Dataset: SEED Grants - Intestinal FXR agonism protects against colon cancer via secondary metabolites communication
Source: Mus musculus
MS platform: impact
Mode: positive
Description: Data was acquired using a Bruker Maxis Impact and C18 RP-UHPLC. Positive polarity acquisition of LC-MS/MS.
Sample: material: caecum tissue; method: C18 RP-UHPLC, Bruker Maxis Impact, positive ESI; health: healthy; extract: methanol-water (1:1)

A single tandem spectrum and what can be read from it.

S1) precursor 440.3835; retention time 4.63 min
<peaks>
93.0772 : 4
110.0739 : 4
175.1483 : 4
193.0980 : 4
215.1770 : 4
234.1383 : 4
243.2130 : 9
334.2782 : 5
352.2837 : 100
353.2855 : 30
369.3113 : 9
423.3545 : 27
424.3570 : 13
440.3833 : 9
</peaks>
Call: Likely formula C25H49N3O3 ([M+H]+, ion C25H50N3O3+).
Peak formulas, by exact mass: 175.1483: C13H19+ | 352.2837: C21H38NO3+ loss of C4H12N2 | 369.3113: C21H41N2O3+ loss of C4H9N | 440.3833: precursor
